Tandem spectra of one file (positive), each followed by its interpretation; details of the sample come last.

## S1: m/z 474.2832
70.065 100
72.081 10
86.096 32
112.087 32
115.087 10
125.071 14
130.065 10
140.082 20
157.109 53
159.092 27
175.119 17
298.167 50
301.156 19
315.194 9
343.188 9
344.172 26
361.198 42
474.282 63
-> Tentatively CCC(C)C(NC(=O)C(Cc1c[nH]c2ccccc12)NC(=O)C(N)CCCN=C(N)N)C(=O)O or a related isomer (C23H35N7O4, [M+H]+). Estimated probability 0.52. Elutes at 251 s.

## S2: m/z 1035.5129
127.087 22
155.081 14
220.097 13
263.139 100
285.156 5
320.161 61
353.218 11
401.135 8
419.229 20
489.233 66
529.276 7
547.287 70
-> Low-mass fragments fit 155.081 C7H11N2O2+, 127.087 C6H11N2O+. No confident formula. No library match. Elutes at 252 s.

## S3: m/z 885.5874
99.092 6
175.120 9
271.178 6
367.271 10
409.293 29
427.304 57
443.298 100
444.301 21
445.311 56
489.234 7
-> Tentative composition C40H77N12O10+. This ion alone may not settle the call. Estimated probability 0.67. Elutes at 252 s.

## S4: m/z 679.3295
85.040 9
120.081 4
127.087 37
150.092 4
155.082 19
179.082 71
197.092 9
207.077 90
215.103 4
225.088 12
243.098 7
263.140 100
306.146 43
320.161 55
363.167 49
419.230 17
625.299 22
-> Mass differences fit 3 H2O to 625.299. Low-mass fragments fit 155.082 C7H11N2O2+, 127.087 C6H11N2O+, 85.040 C3H5N2O+. No confident formula. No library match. Elutes at 252 s.

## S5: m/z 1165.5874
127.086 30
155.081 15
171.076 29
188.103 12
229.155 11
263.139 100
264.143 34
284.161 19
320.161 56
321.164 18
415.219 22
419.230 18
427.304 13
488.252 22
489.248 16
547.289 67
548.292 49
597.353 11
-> Low-mass fragments fit 171.076 C7H11N2O3+, 155.081 C7H11N2O2+, 127.086 C6H11N2O+. No confident formula. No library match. Elutes at 254 s.

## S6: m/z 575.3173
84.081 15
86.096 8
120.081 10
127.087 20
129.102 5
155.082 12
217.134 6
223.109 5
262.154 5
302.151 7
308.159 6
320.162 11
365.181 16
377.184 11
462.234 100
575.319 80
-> Low-mass fragments fit 155.082 C7H11N2O2+, 127.087 C6H11N2O+, 120.081 C8H10N+, 86.096 C5H12N+, 84.081 C5H10N+. No confident formula. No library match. Elutes at 255 s.

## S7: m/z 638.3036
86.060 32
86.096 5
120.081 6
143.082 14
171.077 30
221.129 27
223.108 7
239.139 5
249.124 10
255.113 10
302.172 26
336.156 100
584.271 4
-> Low-mass fragments fit 171.077 C7H11N2O3+, 143.082 C6H11N2O2+, 120.081 C8H10N+, 86.096 C5H12N+, 86.060 C4H8NO+. No confident formula. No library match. Elutes at 256 s.

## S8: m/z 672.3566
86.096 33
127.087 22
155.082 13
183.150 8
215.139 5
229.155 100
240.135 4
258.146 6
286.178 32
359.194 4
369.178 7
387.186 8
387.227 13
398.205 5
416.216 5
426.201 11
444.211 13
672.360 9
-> Low-mass fragments fit 155.082 C7H11N2O2+, 127.087 C6H11N2O+, 86.096 C5H12N+. No confident formula. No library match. Elutes at 256 s.

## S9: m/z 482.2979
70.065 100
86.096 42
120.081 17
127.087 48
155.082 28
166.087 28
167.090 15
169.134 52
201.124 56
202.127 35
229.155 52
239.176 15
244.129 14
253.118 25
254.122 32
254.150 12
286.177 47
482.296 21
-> C23H40N5O6+; most likely C23H39N5O6 as [M+H]+. No structure assigned. A better scan would help confirm this. Estimated probability 0.88. Elutes at 256 s.

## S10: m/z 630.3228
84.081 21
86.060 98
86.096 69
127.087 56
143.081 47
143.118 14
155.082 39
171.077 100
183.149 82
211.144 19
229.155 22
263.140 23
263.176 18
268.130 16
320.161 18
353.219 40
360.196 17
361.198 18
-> Low-mass fragments fit 171.077 C7H11N2O3+, 155.082 C7H11N2O2+, 143.118 C7H15N2O+, 143.081 C6H11N2O2+, 127.087 C6H11N2O+, 86.096 C5H12N+, 86.060 C4H8NO+, 84.081 C5H10N+. No confident formula. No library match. Elutes at 256 s.

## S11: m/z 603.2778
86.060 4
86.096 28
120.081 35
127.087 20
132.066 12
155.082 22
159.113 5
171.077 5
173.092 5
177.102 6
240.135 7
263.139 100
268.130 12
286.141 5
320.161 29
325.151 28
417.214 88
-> Low-mass fragments fit 155.082 C7H11N2O2+, 132.066 C5H10NO3+, 127.087 C6H11N2O+, 120.081 C8H10N+, 86.096 C5H12N+. Formula candidates: C28H39N6O9+ (100% of fragment height). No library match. Elutes at 257 s.

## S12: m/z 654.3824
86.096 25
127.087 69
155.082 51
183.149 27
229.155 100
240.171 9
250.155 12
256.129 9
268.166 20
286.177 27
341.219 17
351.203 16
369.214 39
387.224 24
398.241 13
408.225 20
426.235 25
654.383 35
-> C30H52N7O9+; most likely C30H51N7O9 as [M+H]+. No structure assigned. Likely class: Polypeptides. Estimated probability 0.78. Elutes at 257 s.

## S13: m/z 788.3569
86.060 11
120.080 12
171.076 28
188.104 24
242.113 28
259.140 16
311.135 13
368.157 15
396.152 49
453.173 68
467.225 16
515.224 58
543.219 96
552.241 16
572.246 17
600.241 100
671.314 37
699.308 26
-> Low-mass fragments fit 171.076 C7H11N2O3+, 120.080 C8H10N+, 86.060 C4H8NO+. No confident formula. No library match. Elutes at 258 s.

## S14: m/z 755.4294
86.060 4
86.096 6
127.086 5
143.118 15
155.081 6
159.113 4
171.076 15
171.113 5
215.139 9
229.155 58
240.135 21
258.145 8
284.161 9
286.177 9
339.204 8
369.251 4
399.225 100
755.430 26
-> Low-mass fragments fit 171.113 C8H15N2O2+, 171.076 C7H11N2O3+, 155.081 C7H11N2O2+, 143.118 C7H15N2O+, 127.086 C6H11N2O+, 86.096 C5H12N+. No confident formula. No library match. Elutes at 259 s.

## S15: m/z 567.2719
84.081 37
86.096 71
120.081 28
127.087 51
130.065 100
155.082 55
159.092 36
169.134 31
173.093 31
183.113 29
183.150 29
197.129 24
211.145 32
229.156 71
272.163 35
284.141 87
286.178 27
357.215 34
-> Tentative composition C32H35N6O4+. A better scan would help confirm this. Estimated probability 0.81. Elutes at 260 s.

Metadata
Species: Burkholderia
Acquired on: Orbitrap ID-X
Medium: 2S4G
Extract: butanol
Method: Orbitrap ID-X LC-MS/MS
Title: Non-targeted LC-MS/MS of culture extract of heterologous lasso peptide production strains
